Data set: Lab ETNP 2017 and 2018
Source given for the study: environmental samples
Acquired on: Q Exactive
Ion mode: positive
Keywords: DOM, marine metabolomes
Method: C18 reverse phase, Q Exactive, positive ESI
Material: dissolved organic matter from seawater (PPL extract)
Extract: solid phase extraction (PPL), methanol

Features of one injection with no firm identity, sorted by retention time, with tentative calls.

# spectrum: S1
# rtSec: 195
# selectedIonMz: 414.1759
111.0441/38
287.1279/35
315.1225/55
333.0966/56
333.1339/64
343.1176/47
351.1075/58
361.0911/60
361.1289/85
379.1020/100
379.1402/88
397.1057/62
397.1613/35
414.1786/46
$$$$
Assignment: Ion C19H28NO9+, likely [M+NH4]+ of C19H24O9; structure open.

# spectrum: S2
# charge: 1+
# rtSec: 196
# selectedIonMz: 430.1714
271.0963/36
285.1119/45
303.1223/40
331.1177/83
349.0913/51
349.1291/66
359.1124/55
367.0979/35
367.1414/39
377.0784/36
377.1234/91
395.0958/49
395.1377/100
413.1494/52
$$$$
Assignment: Ion C19H28NO10+, likely [M+NH4]+ of C19H24O10; structure open.

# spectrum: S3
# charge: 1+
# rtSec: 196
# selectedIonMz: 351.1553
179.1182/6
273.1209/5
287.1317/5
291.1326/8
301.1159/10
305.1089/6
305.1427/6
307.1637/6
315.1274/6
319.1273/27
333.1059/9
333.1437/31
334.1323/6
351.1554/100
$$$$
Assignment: Ion formula probably C17H23N2O6+.

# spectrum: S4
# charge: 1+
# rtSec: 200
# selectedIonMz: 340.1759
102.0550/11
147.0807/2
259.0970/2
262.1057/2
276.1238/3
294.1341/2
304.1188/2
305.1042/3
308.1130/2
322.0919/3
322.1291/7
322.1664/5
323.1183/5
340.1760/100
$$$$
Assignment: Ion formula probably C17H26NO6+. This ion alone may not settle the call.

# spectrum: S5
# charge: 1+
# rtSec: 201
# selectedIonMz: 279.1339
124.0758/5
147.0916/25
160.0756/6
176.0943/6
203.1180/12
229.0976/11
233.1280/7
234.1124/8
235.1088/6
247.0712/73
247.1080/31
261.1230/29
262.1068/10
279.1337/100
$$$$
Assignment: Ion C14H19N2O4+, likely [M+H]+ of C14H18N2O4; structure open. A better scan would help confirm this.
Chance of each structure for C14H18N2O4 [M+H]+: alpha-ribazole, Cc1cc2ncn(C3OC(CO)C(O)C3O)c2cc1C 10% | not listed 90%

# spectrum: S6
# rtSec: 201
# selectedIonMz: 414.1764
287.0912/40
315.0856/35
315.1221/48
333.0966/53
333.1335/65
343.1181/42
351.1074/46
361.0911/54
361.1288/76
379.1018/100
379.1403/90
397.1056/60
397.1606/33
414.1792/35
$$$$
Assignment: Ion C19H28NO9+, likely [M+NH4]+ of C19H24O9; structure open.

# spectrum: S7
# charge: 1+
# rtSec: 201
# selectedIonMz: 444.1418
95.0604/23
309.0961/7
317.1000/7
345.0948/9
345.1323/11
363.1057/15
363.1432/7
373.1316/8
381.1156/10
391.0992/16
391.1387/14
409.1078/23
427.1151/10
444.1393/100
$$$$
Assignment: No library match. No formula scored well. Mass differences fit NH3 to 427.1151. Low-mass fragments fit 95.0604 C5H7N2+.

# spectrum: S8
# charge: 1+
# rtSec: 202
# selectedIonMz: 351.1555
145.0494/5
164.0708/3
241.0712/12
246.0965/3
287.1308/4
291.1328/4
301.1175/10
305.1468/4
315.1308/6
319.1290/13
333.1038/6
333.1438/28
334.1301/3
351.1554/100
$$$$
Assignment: Ion C17H23N2O6+, likely [M+H]+ of C17H22N2O6; structure open.

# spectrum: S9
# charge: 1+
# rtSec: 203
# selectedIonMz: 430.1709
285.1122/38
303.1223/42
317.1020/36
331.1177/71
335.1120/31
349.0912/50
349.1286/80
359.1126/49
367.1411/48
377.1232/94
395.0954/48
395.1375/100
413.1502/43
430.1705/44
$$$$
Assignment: Ion C19H28NO10+, likely [M+NH4]+ of C19H24O10; structure open.

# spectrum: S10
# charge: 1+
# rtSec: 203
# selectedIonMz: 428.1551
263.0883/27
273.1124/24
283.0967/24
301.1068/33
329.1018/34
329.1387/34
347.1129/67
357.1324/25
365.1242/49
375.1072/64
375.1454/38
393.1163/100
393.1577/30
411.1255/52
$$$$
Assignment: Ion C19H26NO10+, likely [M+NH4]+ of C19H22O10; structure open.

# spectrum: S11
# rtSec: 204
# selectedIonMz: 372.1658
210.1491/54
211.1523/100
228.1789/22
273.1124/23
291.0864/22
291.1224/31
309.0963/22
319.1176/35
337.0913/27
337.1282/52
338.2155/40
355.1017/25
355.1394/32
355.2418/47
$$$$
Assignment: The ion is C17H26NO8+.

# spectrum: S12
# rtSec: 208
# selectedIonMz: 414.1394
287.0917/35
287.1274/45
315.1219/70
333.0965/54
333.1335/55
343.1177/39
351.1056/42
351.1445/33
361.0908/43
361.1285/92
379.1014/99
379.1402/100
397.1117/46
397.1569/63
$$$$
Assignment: The ion is C18H24NO10+.

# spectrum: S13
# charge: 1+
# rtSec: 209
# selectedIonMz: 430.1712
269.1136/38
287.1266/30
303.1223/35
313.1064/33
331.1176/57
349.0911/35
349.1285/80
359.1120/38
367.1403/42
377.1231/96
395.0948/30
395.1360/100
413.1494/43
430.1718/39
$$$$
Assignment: Ion C19H28NO10+, likely [M+NH4]+ of C19H24O10; structure open.

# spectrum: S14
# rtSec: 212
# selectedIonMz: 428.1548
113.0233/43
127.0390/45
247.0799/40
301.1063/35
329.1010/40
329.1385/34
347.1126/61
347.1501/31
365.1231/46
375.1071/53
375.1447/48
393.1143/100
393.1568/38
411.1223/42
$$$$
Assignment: Ion C19H26NO10+, likely [M+NH4]+ of C19H22O10; structure open.

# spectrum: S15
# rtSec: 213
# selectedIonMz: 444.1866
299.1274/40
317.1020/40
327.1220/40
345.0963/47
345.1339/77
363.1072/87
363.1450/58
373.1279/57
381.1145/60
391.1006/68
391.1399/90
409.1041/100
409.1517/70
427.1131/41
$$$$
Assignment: Ion C20H30NO10+, likely [M+NH4]+ of C20H26O10; structure open.
